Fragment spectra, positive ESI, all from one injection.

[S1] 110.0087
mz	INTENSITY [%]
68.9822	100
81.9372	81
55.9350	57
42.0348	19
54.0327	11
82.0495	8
Reads as inorganic or metal-containing ion. (p = 0.80).

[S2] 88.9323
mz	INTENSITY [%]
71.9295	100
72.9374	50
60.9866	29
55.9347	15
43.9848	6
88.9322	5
Reads as inorganic or metal-containing ion. (p = 0.80).

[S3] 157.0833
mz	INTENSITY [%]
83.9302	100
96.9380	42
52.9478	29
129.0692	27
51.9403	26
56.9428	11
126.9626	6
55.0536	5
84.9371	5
Reads as inorganic or metal-containing ion. (p = 0.80).

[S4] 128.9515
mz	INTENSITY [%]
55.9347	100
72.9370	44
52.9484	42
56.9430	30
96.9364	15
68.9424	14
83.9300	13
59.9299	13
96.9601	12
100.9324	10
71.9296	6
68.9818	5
Reads as inorganic or metal-containing ion. (p = 0.80).

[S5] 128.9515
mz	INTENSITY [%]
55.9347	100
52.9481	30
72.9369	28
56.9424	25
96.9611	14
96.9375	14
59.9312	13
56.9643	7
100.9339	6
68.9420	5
Reads as inorganic or metal-containing ion. (p = 0.80).

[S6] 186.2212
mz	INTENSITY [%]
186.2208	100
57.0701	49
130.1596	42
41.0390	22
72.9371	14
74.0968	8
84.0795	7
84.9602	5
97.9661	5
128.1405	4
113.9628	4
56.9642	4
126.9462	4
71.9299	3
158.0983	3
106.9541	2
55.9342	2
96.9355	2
Candidate ion formulas, none certain: C12H28N+ 0.81. The first would be C12H27N as [M+H]+. Assuming C12H28N+: main product ions: 130.1596 C8H20N+, 74.0968 C4H12N+, 57.0701 C4H9+, 41.0390 C3H5+. Neutral losses: C4H8 to 130.1596.

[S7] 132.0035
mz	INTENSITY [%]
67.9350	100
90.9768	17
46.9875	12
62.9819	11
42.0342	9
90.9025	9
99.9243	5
Reads as inorganic or metal-containing ion. (p = 0.80).

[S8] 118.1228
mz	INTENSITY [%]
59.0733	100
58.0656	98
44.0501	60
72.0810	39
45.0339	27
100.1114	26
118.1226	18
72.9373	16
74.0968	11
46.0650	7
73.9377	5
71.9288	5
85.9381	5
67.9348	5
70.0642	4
[M+H]+ of C6H15NO, probably N,N-Diethylethanolamine, CCN(CC)CCO. (p = 0.79).
Structure candidates for C6H15NO [M+H]+, most likely first: N,N-Diethylethanolamine, CCN(CC)CCO, p=79%; other, p=21%
Annotated peaks: 44.0501: C2H6N+ (C4H10O lost); 45.0339: C2H5O+ (C4H11N lost); 46.0650: C2H8N+ (C4H8O lost); 58.0656: C3H8N+ (C3H8O lost); 70.0642: C4H8N+ (C2H8O lost); 72.0810: C4H10N+ (C2H6O lost); 74.0968: C4H12N+ (C2H4O lost); 100.1114: C6H14N+ (H2O lost); 118.1226: C6H16NO+ precursor

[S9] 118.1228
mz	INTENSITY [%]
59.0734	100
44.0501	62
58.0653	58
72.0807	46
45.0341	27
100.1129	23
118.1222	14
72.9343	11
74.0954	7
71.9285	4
[M+H]+ of C6H15NO, probably N,N-Diethylethanolamine, CCN(CC)CCO. (p = 0.79).
Structure candidates for C6H15NO [M+H]+, most likely first: N,N-Diethylethanolamine, CCN(CC)CCO, p=79%; other, p=21%
Annotated peaks: 44.0501: C2H6N+ (C4H10O lost); 45.0341: C2H5O+ (C4H11N lost); 58.0653: C3H8N+ (C3H8O lost); 72.0807: C4H10N+ (C2H6O lost); 74.0954: C4H12N+ (C2H4O lost); 118.1222: C6H16NO+ precursor

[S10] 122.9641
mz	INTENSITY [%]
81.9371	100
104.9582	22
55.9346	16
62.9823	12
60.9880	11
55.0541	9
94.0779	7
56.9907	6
Reads as inorganic or metal-containing ion. (p = 0.80).

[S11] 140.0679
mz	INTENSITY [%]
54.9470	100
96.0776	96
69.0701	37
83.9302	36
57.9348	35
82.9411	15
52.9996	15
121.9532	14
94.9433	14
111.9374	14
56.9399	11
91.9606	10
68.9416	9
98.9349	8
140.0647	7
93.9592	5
Neutral losses: CO2 to 96.0776. Fragments with one fitting formula: 69.0701 C5H9+.

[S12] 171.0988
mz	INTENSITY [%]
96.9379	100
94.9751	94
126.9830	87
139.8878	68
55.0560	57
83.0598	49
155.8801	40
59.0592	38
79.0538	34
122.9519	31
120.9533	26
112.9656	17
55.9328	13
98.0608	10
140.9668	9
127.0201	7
Unassigned.

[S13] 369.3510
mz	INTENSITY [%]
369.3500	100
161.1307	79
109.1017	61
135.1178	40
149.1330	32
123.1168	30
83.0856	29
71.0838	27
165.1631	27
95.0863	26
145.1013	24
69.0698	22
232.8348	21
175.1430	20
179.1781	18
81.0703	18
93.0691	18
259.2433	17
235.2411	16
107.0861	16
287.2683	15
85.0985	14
Composition C27H45+; not identified further. (p = 0.96).
Annotated peaks: 69.0698: C5H9+; 81.0703: C6H9+; 83.0856: C6H11+; 93.0691: C7H9+; 95.0863: C7H11+; 107.0861: C8H11+; 109.1017: C8H13+; 123.1168: C9H15+; 145.1013: C11H13+; 149.1330: C11H17+; 165.1631: C12H21+; 179.1781: C13H23+ (C14H22 lost); 235.2411: C17H31+ (C10H14 lost); 369.3500: C27H45+ precursor

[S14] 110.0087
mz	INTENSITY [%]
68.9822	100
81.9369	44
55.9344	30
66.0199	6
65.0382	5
Reads as inorganic or metal-containing ion. (p = 0.80).

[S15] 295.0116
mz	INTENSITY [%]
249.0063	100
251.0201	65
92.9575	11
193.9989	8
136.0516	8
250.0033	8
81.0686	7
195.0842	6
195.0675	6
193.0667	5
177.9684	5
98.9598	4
Ion formula probably C12H8ClN2O5+. (p = 0.61).
Annotated peaks: 193.9989: C9H5ClNO2+ (C3H3NO3 lost); 249.0063: C11H6ClN2O3+ (CH2O2 lost); 251.0201: C11H8ClN2O3+ (CO2 lost)

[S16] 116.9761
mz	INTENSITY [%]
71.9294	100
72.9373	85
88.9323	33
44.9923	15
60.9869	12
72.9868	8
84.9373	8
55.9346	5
Reads as inorganic or metal-containing ion. (p = 0.80).

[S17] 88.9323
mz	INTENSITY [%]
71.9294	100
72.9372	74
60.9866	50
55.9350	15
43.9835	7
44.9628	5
Reads as inorganic or metal-containing ion. (p = 0.80).

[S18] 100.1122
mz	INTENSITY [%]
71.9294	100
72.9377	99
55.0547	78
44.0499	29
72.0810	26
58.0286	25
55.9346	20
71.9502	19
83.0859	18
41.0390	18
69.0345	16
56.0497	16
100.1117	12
Ion C6H14N+, likely [M+H]+ of C6H13N; structure open. Much of the strong signal is not assigned to this ion.

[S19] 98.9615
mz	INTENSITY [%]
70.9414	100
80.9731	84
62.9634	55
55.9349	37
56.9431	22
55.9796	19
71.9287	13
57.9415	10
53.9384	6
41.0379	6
Reads as inorganic or metal-containing ion. (p = 0.80).

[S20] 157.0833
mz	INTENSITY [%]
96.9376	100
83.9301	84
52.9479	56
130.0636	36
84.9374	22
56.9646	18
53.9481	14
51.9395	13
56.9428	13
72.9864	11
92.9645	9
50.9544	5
Reads as inorganic or metal-containing ion. (p = 0.80).

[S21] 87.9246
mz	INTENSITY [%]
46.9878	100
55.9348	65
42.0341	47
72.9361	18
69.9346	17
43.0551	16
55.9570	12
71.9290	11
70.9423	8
Reads as inorganic or metal-containing ion. (p = 0.80).

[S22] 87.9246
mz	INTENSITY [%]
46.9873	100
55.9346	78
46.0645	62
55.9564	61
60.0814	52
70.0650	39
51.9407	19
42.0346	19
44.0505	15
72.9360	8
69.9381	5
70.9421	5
Reads as inorganic or metal-containing ion. (p = 0.80).

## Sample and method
Organism: Homo sapiens
MS platform: 6545 Q-TOF LC/MS
Data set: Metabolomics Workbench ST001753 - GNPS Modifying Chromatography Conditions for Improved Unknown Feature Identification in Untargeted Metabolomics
